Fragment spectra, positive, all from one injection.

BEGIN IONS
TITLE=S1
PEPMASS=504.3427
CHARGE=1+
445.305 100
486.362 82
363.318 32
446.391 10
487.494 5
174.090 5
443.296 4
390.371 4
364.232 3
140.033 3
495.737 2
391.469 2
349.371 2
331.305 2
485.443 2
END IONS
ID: Ion formula C26H51NO6P+; adduct and structure open. This scan alone may not settle the call. Eluted at 19.0 min.

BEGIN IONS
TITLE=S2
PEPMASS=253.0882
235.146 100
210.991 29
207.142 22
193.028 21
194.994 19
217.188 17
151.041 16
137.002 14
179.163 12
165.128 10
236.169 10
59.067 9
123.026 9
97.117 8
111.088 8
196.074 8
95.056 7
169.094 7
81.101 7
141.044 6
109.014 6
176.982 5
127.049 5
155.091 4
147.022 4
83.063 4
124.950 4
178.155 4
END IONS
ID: Unassigned. Eluted at 18.0 min.

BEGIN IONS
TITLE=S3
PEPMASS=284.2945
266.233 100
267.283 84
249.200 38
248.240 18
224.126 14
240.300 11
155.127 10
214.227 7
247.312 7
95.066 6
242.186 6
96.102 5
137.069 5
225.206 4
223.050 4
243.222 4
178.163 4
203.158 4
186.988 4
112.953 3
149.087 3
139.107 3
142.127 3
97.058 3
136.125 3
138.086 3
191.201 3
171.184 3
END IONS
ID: Best ion formula, uncertain: C18H38NO+. Some main peaks are unassigned, so the spectrum may be mixed. Eluted at 22.1 min.

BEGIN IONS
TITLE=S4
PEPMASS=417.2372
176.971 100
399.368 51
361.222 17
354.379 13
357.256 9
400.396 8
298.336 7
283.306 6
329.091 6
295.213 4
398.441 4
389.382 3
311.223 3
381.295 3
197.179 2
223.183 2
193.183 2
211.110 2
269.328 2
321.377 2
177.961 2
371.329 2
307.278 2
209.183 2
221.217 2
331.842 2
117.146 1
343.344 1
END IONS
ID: Best ion formula, uncertain: C19H39NaO6P+. This scan alone may not settle the call. Eluted at 21.8 min.

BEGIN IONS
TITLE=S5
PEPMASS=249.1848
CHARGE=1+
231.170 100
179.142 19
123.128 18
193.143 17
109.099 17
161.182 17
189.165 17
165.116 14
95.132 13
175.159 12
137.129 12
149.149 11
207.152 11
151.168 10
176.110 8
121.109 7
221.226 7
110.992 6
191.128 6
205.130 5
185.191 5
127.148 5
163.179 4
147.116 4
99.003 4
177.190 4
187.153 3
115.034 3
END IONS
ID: Ion formula C16H25O2+; adduct and structure open. This scan alone may not settle the call. Some main peaks are unassigned, so the spectrum may be mixed. Eluted at 18.6 min.

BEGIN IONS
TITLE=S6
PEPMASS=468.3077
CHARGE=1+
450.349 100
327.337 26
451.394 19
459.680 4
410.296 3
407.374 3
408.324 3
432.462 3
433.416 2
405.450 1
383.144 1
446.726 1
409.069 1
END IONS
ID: Best ion formula, uncertain: C22H47NO7P+. Some main peaks are unassigned, so the spectrum may be mixed. Eluted at 22.2 min.

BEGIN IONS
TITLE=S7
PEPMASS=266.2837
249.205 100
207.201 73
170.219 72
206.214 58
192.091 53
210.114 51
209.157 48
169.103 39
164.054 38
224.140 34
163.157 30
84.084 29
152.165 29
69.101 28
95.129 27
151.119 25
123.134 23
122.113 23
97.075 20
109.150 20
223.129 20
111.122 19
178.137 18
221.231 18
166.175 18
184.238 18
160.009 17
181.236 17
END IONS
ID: Best ion formula, uncertain: C18H36N+. Some main peaks are unassigned, so the spectrum may be mixed. Eluted at 21.7 min.

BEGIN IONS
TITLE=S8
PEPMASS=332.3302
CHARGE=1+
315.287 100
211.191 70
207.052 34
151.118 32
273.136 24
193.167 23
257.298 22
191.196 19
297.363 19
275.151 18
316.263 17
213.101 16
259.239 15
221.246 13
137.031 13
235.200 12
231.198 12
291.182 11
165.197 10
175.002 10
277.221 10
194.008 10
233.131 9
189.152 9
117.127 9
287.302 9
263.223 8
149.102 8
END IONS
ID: Best ion formula, uncertain: C23H42N+. Some main peaks are unassigned, so the spectrum may be mixed. Eluted at 18.7 min.

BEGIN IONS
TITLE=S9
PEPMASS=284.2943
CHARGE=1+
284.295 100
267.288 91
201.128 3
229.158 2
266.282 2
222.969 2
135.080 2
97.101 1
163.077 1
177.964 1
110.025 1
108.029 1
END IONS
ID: Best ion formula, uncertain: C18H38NO+. Eluted at 17.9 min.

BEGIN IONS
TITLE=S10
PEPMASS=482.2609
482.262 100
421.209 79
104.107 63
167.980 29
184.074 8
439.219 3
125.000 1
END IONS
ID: Small ions: 104.107 C5H14NO+. Tentative formulas, best first: C25H37N3NaO5+, score 0.12. Eluted at 21.9 min.

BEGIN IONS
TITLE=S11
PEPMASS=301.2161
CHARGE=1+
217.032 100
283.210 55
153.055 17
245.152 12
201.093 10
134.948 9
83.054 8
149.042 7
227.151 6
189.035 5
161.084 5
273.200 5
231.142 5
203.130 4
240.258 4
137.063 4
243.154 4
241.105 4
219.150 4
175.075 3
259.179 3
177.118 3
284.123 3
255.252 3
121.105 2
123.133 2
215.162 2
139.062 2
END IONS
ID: Ion formula C20H29O2+; adduct and structure open. This scan alone may not settle the call. Some main peaks are unassigned, so the spectrum may be mixed. Eluted at 21.1 min.

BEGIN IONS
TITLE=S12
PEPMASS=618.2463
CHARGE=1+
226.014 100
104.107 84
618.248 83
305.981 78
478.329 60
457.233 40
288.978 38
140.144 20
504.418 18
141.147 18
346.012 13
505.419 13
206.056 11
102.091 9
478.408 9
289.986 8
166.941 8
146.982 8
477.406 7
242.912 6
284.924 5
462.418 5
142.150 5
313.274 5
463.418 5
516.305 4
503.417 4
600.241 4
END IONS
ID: Small ions: 140.144 C9H18N+, 104.107 C5H14NO+. Eluted at 18.9 min.

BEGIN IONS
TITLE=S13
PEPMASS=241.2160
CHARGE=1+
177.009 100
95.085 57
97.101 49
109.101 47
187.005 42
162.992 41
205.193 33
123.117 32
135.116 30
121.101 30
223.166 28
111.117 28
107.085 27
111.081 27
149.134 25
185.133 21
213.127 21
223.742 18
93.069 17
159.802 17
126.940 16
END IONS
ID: Best ion formula, uncertain: C15H29O2+. Eluted at 17.8 min.

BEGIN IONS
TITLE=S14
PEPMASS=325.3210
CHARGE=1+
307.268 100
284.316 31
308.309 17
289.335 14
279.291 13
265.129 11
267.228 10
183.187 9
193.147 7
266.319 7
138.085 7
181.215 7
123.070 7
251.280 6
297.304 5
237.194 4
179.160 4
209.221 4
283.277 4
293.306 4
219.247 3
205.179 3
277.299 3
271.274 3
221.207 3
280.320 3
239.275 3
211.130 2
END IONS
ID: Best ion formula, uncertain: C20H41N2O+. This ion alone may not settle the call. Eluted at 17.9 min.

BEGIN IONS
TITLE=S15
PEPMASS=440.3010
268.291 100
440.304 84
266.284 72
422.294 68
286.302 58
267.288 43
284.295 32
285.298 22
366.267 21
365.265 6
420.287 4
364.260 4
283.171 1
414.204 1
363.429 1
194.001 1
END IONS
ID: Best ion formula, uncertain: C21H45NO6P+. What was isolated is the M+2 isotope of that ion. Eluted at 21.6 min.

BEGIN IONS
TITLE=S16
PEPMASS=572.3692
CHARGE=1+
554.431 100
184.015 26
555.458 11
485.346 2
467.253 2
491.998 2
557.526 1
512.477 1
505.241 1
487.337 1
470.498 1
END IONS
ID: Ion formula C30H55NO7P+; adduct and structure open. This scan alone may not settle the call. Some main peaks are unassigned, so the spectrum may be mixed. Eluted at 20.1 min.

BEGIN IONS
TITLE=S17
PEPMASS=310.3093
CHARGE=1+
151.148 100 C11H19+
109.101 93 C8H13+
123.117 88 C9H15+
310.311 77 C20H40NO+ precursor
111.117 59 C8H15+
191.180 53
137.133 50 C10H17+
95.085 43 C7H11+
165.164 43 C12H21+
97.101 43 C7H13+
149.133 42 C11H17+
127.112 30 C8H15O+
275.274 24 C20H35+ (loss of H2O + NH3)
233.227 23 C17H29+ (loss of C3H11NO)
167.144 23 C11H19O+
135.117 23 C10H15+
205.195 23
177.164 17
163.148 16 C12H19+
121.101 16 C9H13+
125.132 15 C9H17+
179.180 15 C13H23+
161.096 13
251.237 13 C17H31O+ (loss of C3H9N)
91.054 12 C7H7+
293.285 11 C20H37O+ (loss of NH3)
107.086 10 C8H11+
135.045 10
END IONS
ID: Best ion formula, uncertain: C20H40NO+. Eluted at 19.8 min.

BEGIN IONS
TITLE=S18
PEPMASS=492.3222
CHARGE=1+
363.171 100 C20H28O4P+
104.107 73
184.074 73 C5H15NO4P+
431.187 62
240.099 49
449.196 49
419.236 32 C24H36O4P+ (loss of C4H11N)
281.116 30
433.963 27
164.186 25
END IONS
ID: Best ion formula, uncertain: C28H47NO4P+. This ion alone may not settle the call. Eluted at 19.4 min.

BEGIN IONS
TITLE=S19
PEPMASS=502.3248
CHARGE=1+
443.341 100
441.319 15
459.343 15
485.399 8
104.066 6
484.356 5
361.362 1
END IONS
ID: Ion formula C24H50NNaO6P+; adduct and structure open. This scan alone may not settle the call. Eluted at 21.0 min.

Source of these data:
Organism: Homo sapiens
Acquired on: LTQ Orbitrap Velos
Method: lipidomics, positive mode
Treatment: mock infection
Time: 0 hours
Material: Calu-3 2B4 cells
Dataset: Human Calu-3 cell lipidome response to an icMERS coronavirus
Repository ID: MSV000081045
